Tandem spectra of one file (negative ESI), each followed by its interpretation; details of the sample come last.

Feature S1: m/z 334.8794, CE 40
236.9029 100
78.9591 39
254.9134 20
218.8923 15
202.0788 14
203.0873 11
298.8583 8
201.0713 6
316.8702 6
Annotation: Reads as inorganic or metal-containing ion. Confidence 0.80. tR 5.7 min.

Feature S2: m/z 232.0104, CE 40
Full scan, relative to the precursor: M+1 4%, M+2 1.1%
78.9591 100 O3P-
202.0788 17
120.9809 17
203.0869 15
201.0712 8
Annotation: [M+Na-2H]- of C4H10N3O5P; best candidate, uncertain: Phosphocreatine, CN(CC(=O)O)C(=N)NP(=O)(O)O. Likely class: Carboxylic acids and derivatives. This ion alone may not settle the call. Confidence 0.61. tR 5.8 min.

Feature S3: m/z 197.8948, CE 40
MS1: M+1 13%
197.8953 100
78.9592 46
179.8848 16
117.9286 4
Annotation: Reads as inorganic or metal-containing ion. Confidence 0.80. tR 5.7 min.

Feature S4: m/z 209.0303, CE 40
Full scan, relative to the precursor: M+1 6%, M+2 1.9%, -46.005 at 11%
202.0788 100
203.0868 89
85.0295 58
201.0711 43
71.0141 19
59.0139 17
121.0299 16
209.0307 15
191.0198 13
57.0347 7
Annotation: Ion formula C6H9O8-; adduct and structure open. Much of the strong signal is not assigned to this ion. tR 5.9 min.

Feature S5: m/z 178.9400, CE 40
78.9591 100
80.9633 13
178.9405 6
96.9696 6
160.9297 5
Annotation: Reads as inorganic or metal-containing ion. Confidence 0.80. The spectrum may be mixed. tR 5.7 min.

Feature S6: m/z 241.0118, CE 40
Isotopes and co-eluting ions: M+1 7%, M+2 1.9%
241.0119 100 C6H10O8P- precursor
78.9591 92 O3P-
202.0788 38
203.0869 32
96.9696 30 H2O4P-
201.0712 17
Annotation: Likely formula C6H11O8P ([M-H]-, ion C6H10O8P-). Confidence 0.84. tR 5.8 min.
Possible structures for C6H11O8P [M-H]- (probability): O=P1(O)OC2OC(C(O)CO)C(O)C2O1, p=0.13 | Inositol cyclic phosphate, O=P1(O)OC2C(O)C(O)C(O)C(O)C2O1, p=0.12 | O=P1(O)OCC2OC(O)C(O)C(O)C2O1, p=0.04 | other, p=0.71

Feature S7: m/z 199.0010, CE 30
78.9591 100 O3P-
Annotation: Likely formula C4H9O7P ([M-H]-, ion C4H8O7P-). Confidence 0.75. The spectrum may be mixed. tR 5.7 min.
Possible structures for C4H9O7P [M-H]- (probability): Erythrose 4-phosphate, O=CC(O)C(O)COP(=O)(O)O, p=0.17 | 3-hydroxy-2-phosphonooxybutanoic acid, CC(O)C(OP(=O)(O)O)C(=O)O, p=0.06 | [(3R,4S)-3,4-dihydroxyoxolan-2-yl] dihydrogen phosphate, O=P(O)(O)OC1OCC(O)C1O, p=0.06 | other, p=0.71

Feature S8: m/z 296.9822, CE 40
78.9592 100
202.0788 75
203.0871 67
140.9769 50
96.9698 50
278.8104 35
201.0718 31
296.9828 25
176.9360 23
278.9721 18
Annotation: Reads as inorganic or metal-containing ion. Confidence 0.65. The spectrum may be mixed. tR 5.8 min.

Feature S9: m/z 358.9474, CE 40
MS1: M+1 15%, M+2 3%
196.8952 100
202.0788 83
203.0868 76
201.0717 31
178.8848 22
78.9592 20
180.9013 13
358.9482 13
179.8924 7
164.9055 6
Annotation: Reads as inorganic or metal-containing ion. Confidence 0.80. tR 5.8 min.

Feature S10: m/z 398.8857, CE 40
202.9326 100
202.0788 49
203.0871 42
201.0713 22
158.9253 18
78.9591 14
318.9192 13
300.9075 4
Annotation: Reads as inorganic or metal-containing ion. Confidence 0.80. tR 5.7 min.

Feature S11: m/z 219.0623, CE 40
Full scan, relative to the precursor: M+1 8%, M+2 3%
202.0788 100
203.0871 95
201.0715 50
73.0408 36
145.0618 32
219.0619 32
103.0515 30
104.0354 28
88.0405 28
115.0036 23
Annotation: Losses from the precursor: C2H2O3 to 145.0618. Low-mass fragments fit 145.0618 C5H9N2O3-, 115.0036 C4H3O4-, 104.0354 C3H6NO3-, 103.0515 C3H7N2O2-, 88.0405 C3H6NO2-, 73.0408 C2H5N2O-. Formula: undetermined. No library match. tR 5.9 min.

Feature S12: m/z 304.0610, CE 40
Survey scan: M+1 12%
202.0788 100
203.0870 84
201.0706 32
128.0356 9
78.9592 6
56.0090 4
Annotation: Low-mass fragments fit 128.0356 C5H6NO3-. Ranked ion formulas (unconfirmed): C16H12F2NOS- (86% of fragment height). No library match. tR 5.7 min.

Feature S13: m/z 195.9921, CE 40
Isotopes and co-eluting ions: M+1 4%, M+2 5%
80.9652 100 HO3S-
78.9590 67
114.0196 48 C4H4NO3-
195.9923 40 C4H6NO6S- precursor
178.8843 28
86.0247 8 C3H4NO2-
167.9978 8 C3H6NO5S-
116.9289 7
70.0302 6 C3H4NO-
Annotation: Tentative composition C4H6NO6S-. Confidence 0.61. tR 5.8 min.

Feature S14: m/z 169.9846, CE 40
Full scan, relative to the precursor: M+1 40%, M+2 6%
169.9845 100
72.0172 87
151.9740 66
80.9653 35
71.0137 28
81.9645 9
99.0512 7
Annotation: Ion formula C3H5O6S-; adduct and structure open. What was isolated is the M+1 isotope of that ion. tR 5.8 min.

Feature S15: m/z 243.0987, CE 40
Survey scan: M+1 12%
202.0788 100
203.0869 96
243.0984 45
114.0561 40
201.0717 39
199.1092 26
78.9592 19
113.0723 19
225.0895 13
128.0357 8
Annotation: Tentative composition C10H15N2O5-. This spectrum alone may not be enough to confirm it. Much of the strong signal is not assigned to this ion. tR 5.7 min.

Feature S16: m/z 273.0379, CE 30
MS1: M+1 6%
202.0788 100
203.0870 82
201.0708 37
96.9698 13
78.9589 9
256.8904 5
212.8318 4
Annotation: Ion formula C7H14O9P-; adduct and structure open. This ion alone may not settle the call. Much of the strong signal is not assigned to this ion. tR 5.7 min.

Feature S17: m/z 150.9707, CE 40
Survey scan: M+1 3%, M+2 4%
71.0139 100 C3H3O2-
150.9706 14 C3H3O5S- precursor
Annotation: Likely formula C3H4O5S ([M-H]-, ion C3H3O5S-). Confidence 0.72. tR 5.8 min.

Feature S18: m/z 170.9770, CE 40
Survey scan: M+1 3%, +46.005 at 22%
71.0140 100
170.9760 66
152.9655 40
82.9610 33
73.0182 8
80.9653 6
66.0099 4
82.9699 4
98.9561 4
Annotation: Reads as inorganic or metal-containing ion. Confidence 0.65. tR 5.8 min.

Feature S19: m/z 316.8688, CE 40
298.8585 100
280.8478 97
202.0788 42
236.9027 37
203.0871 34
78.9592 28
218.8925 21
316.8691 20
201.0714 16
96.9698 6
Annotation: Reads as inorganic or metal-containing ion. Confidence 0.80. tR 5.7 min.

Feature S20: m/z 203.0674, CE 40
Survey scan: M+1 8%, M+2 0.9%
74.0248 100 C2H4NO2-
128.0354 59 C5H6NO3-
203.0676 43 C7H11N2O5- precursor
159.0776 42 C6H11N2O3-
185.0570 41 C7H9N2O4-
102.0562 41 C4H8NO2-
115.0878 41 C5H11N2O-
73.0408 40 C2H5N2O-
59.0139 35 C2H3O2-
141.0671 15 C6H9N2O2-
Annotation: Likely glycyl-glutamate, NCC(=O)NC(CCC(=O)O)C(=O)O or a close isomer (C7H12N2O5, [M-H]-). Likely class: Carboxylic acids and derivatives. Confidence 0.76. tR 6.0 min.
Possible structures for C7H12N2O5 [M-H]- (probability): glycyl-glutamate, NCC(=O)NC(CCC(=O)O)C(=O)O, p=0.76 | other, p=0.24

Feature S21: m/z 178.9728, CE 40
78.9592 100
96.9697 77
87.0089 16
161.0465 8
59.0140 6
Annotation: Likely salt cluster ion: C2H5O6PNa-. Confidence 0.96. The spectrum may be mixed. tR 6.0 min.

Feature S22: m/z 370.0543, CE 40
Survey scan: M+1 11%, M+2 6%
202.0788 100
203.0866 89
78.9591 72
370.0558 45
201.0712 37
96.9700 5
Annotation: Ion formula C11H17NO11P-; adduct and structure open. This ion alone may not settle the call. Much of the strong signal is not assigned to this ion. tR 5.8 min.

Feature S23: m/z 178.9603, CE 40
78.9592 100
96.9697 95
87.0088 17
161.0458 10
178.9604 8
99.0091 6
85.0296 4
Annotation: Reads as inorganic or metal-containing ion. Confidence 0.80. The spectrum may be mixed. tR 6.0 min.

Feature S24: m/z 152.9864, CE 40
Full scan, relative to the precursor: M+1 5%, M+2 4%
80.9651 100 HO3S-
152.9863 49 C3H5O5S- precursor
71.0139 12 C3H3O2-
Annotation: [M-H]- of C3H6O5S; best candidate, uncertain: 3-Sulfopropanoic acid, O=C(O)CCS(=O)(=O)O. Confidence 0.58. tR 5.8 min.
Possible structures for C3H6O5S [M-H]- (probability): 3-Sulfopropanoic acid, O=C(O)CCS(=O)(=O)O, p=0.58 | 3-hydroxy-2-oxopropane-1-sulfonic acid, O=C(CO)CS(=O)(=O)O, p=0.05 | other, p=0.37

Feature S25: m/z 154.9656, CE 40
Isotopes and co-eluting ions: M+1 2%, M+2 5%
96.9603 100 HO4S- hydrogen sulfate
154.9660 35 C2H3O6S- precursor
75.0088 31 C2H3O3-
78.9592 4
Annotation: [M-H]- of C2H4O6S, probably 2-(sulfooxy)acetic acid, O=C(O)COS(=O)(=O)O. Likely class: Organic sulfuric acids and derivatives. Confidence 0.77. tR 5.9 min.
Possible structures for C2H4O6S [M-H]- (probability): 2-(sulfooxy)acetic acid, O=C(O)COS(=O)(=O)O, p=0.77 | other, p=0.23

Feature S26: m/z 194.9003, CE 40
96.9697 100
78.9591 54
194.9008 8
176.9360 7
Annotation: Reads as inorganic or metal-containing ion. Confidence 0.80. The spectrum may be mixed. tR 5.8 min.

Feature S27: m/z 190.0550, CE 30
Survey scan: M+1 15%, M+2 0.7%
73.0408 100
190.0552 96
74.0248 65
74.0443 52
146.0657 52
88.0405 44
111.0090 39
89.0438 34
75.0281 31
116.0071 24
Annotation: Likely formula C6H10N2O5 ([M-H]-, ion C6H9N2O5-). What was isolated is the M+1 isotope of that ion. Confidence 0.82. tR 6.0 min.

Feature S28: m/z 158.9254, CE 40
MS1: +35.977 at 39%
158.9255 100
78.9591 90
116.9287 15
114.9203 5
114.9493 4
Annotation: Reads as inorganic or metal-containing ion. Confidence 0.80. tR 5.8 min.

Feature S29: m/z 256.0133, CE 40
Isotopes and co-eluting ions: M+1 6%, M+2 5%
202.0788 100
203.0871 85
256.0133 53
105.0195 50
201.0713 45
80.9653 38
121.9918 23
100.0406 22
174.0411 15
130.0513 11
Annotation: Low-mass fragments fit 174.0411 C6H8NO5-, 130.0513 C5H8NO3-, 105.0195 C3H5O4-, 100.0406 C4H6NO2-. Formula: undetermined. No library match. tR 5.9 min.

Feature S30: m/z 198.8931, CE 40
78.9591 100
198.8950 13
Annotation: Reads as inorganic or metal-containing ion. Confidence 0.65. The spectrum may be mixed. tR 5.8 min.

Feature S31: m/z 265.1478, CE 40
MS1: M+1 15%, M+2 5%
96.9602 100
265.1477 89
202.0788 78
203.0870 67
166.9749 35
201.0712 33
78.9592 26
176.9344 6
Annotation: Tentative composition C12H25O4S-. This spectrum alone may not be enough to confirm it. Much of the strong signal is not assigned to this ion. tR 5.8 min.

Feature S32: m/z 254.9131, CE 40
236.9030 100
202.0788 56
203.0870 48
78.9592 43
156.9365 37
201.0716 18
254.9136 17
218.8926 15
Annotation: Reads as inorganic or metal-containing ion. Confidence 0.80. tR 5.7 min.

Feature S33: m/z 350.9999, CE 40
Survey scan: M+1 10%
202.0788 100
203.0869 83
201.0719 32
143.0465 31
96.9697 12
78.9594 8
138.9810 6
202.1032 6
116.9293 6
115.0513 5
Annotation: Low-mass fragments fit 143.0465 C5H7N2O3-, 115.0513 C4H7N2O2-. Formula: undetermined. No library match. tR 5.7 min.

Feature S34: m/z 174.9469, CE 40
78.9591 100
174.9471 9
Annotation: Reads as inorganic or metal-containing ion. Confidence 0.80. tR 5.7 min.

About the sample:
Instrument: Thermo Orbitrap Exploris 120
Run type: pooled QC
Sample metadata: material: Tumor cells; chromatography: HILIC; Atlantis Premier BEH Z-HILIC Column (2.1 × 100 mm, 1.7 μm)
Data set: Metabolic Flux Analysis of Glycolysis and the Pentose Phosphate Pathway Using U-¹³C-Glucose Stable Isotope Tracing in Wild-type and sgTIGAR HT-29 Cl.16E Cells
